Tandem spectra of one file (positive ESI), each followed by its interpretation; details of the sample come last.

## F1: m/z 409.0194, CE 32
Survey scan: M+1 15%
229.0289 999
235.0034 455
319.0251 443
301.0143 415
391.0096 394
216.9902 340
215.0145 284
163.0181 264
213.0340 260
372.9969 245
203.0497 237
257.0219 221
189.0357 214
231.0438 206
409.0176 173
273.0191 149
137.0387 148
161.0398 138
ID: Likely metal adduct ion. Retention 1.3 min.

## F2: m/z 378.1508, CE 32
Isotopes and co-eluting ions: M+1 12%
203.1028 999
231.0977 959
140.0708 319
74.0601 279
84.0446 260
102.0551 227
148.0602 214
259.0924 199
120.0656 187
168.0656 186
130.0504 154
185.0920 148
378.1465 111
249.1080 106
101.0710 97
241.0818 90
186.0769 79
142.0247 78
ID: Tentatively Thr-Glu-Glu, CC(O)C(N)C(=O)NC(CCC(=O)O)C(=O)NC(CCC(=O)O)C(=O)O or a related isomer (C14H23N3O9, [M+H]+). Retention 1.2 min.
Possible structures for C14H23N3O9 [M+H]+ (probability): Thr-Glu-Glu, CC(O)C(N)C(=O)NC(CCC(=O)O)C(=O)NC(CCC(=O)O)C(=O)O 35% | not listed 65%

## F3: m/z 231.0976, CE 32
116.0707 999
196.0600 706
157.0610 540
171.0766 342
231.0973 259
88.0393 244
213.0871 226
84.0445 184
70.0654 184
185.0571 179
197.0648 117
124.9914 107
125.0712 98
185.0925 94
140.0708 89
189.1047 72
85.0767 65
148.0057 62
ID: Tentatively Aspartyl-proline, NC(CC(=O)O)C(=O)N1CCCC1C(=O)O or a related isomer (C9H14N2O5, [M+H]+). Class: Carboxylic acids and derivatives. The spectrum may be mixed. Retention 1.2 min.
Possible structures for C9H14N2O5 [M+H]+ (probability): Aspartyl-proline, NC(CC(=O)O)C(=O)N1CCCC1C(=O)O 69% | not listed 31%

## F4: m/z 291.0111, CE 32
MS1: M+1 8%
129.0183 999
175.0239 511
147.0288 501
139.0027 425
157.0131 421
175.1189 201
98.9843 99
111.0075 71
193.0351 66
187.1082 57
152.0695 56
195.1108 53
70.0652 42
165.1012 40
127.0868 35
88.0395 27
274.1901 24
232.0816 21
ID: Likely formula C6H11O11P ([M+H]+, ion C6H12O11P+). Retention 1.2 min.

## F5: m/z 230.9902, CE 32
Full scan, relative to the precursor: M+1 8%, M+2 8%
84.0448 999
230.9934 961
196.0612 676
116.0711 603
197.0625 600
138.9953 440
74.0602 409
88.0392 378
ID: The ion is C6H8KO7+. This ion alone may not settle the call. Much of the strong signal is not assigned to this ion. Retention 1.2 min.

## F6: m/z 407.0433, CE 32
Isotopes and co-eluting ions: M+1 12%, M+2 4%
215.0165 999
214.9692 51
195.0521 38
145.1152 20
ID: Best ion formula, uncertain: C12H16NaO14+. This ion alone may not settle the call. Retention 1.3 min.

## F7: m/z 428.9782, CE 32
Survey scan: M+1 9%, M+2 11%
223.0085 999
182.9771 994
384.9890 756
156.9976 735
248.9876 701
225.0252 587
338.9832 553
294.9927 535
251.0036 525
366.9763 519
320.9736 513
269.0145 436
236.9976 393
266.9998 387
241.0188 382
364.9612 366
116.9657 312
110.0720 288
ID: Precursor loses CO2 to 384.9890. Retention 1.3 min.

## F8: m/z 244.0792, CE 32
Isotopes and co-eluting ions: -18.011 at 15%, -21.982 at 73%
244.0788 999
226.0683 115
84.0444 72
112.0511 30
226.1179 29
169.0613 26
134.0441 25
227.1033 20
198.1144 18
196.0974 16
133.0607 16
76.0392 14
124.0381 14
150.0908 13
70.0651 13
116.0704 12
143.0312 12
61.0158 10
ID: Likely formula C8H15NO6 ([M+Na]+, ion C8H15NNaO6+). A better scan would help confirm this. Retention 1.3 min.

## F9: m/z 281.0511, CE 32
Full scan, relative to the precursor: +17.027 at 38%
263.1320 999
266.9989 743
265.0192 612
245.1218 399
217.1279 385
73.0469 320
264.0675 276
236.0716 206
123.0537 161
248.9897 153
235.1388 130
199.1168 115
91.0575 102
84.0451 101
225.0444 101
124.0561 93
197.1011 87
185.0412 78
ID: Likely siloxane background ion. A better scan would help confirm this. Retention 1.2 min.

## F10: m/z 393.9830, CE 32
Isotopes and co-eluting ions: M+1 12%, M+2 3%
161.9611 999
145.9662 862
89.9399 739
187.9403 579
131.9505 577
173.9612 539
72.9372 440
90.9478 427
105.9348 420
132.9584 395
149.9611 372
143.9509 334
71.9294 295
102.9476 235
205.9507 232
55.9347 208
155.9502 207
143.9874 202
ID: Likely inorganic or metal-containing ion. Retention 1.2 min.

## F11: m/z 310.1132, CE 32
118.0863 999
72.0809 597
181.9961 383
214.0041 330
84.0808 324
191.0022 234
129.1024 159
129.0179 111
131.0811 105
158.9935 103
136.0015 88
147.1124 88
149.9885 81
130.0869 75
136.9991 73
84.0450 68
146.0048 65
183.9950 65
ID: Likely formula C11H19NO9 ([M+H]+, ion C11H20NO9+). The spectrum may be mixed. Retention 1.2 min.
Possible structures for C11H19NO9 [M+H]+ (probability): CC(C)C(NC(=O)C(O)C(O)C(O)C(O)C(=O)O)C(=O)O (in silico) 9% | CC(C)C(N)C(=O)OC(C(=O)O)C(O)C(O)C(O)C(=O)O (in silico) 5% | not listed 86%

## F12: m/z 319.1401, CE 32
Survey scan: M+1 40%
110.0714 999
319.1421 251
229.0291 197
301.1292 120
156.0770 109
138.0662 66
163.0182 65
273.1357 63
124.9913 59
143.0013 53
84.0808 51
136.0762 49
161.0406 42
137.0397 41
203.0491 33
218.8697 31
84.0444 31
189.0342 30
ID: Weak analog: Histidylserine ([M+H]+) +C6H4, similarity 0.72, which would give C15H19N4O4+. Precursor loses H2O to 301.1292. Fragments with one fitting formula: 156.0770 C6H10N3O2+, 138.0662 C6H8N3O+, 110.0714 C5H8N3+, 84.0808 C5H10N+. Possible markers: 110.0714 (histidine immonium). Retention 1.2 min.

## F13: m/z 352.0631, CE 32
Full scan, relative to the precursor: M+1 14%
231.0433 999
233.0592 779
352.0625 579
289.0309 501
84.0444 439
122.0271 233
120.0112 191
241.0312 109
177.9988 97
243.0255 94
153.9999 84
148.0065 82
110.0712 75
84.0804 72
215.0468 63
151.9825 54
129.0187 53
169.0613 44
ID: Likely formula C11H17N3O6S2 ([M+H]+, ion C11H18N3O6S2+). Retention 1.2 min.

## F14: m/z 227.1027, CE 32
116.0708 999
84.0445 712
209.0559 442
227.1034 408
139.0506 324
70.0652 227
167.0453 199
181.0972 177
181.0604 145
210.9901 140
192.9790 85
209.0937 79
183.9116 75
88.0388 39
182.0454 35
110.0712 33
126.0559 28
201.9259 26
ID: Likely PyroGlu-Pro, O=C1CCC(C(=O)N2CCCC2C(=O)O)N1 or a close isomer (C10H14N2O4, [M+H]+). The spectrum may be mixed. Retention 1.3 min.
Possible structures (probability): PyroGlu-Pro, O=C1CCC(C(=O)N2CCCC2C(=O)O)N1 as [M+H]+ 39% | Glu-Pro, NC(CCC(=O)O)C(=O)N1CCCC1C(=O)O as [M+H-H2O]+ 6% | not listed 55%

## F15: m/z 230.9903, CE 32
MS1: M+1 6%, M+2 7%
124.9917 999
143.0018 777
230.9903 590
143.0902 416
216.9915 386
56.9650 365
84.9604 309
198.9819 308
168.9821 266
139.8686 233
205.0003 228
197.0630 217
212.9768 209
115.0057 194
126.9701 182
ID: The ion is C6H8KO7+. This ion alone may not settle the call. Retention 1.3 min.

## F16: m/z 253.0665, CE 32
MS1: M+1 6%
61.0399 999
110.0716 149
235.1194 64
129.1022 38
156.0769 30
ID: Best ion formula, uncertain: C7H13N2O8+. Retention 1.2 min.

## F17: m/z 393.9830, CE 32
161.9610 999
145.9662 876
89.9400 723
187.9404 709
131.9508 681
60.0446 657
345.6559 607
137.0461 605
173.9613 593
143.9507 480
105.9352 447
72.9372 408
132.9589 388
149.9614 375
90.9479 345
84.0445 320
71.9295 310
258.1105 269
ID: Likely inorganic or metal-containing ion. The spectrum may be mixed. Retention 1.3 min.

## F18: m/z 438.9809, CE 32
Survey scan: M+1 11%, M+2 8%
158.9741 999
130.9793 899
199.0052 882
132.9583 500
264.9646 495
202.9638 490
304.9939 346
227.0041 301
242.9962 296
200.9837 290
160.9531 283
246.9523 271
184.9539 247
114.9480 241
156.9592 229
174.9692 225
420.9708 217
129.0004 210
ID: Likely inorganic or metal-containing ion. Retention 1.3 min.

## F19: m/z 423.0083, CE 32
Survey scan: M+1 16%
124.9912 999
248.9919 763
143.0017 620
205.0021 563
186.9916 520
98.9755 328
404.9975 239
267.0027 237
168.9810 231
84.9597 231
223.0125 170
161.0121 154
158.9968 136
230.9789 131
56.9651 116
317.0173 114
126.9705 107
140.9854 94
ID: Likely calcium adduct ion: CaC13H14NO11Na+. Retention 1.2 min.

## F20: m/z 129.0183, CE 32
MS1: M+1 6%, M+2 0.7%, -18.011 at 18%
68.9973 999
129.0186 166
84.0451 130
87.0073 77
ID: The ion is C5H5O4+. A better scan would help confirm this. Retention 1.3 min.
Possible structures for C5H4O4 [M+H]+ (probability): 4,5-dihydroxypyran-2-one, O=c1cc(O)c(O)co1 11% | 2-methylidene-1,3-dioxane-4,6-dione, C=C1OC(=O)CC(=O)O1 4% | O=C1C=C(O)OC(=O)C1 (in silico) 4% | 1,4-dioxepine-5,7-dione, O=C1CC(=O)OC=CO1 3% | not listed 78%

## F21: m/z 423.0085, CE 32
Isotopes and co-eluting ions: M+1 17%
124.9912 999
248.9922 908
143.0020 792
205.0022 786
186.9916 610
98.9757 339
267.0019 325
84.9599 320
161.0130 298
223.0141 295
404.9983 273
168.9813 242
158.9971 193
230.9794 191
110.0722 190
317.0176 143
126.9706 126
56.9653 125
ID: Likely calcium adduct ion: CaC13H14NO11Na+. Retention 1.3 min.

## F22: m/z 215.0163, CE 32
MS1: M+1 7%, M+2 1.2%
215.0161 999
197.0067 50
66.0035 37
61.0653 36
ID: The ion is C6H8NaO7+. Retention 1.3 min.

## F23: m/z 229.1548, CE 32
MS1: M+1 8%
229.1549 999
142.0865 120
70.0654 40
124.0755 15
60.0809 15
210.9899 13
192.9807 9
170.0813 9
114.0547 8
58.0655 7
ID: Likely Tmap, CC(C(=O)N1CCCC1C(=O)[O-])[N+](C)(C)C (C11H21N2O3, [M]+). Class: Carboxylic acids and derivatives. Retention 1.3 min.
Possible structures for C11H20N2O3 [M]+ (probability): Tmap, CC(C(=O)N1CCCC1C(=O)[O-])[N+](C)(C)C 70% | not listed 30%

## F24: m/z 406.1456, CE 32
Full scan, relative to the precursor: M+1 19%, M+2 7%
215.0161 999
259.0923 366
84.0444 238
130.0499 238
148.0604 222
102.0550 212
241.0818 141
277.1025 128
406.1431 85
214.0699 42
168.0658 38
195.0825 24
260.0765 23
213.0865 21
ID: The ion is C15H24N3O10+. Retention 1.2 min.

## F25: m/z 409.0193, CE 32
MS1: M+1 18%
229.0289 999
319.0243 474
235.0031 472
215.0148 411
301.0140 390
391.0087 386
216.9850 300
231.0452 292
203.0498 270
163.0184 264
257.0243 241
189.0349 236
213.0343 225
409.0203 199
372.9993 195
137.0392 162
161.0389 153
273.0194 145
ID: Likely metal adduct ion. Retention 1.2 min.

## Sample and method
MS platform: Thermo Q Exactive HF-X Orbitrap
Run type: pooled QC
This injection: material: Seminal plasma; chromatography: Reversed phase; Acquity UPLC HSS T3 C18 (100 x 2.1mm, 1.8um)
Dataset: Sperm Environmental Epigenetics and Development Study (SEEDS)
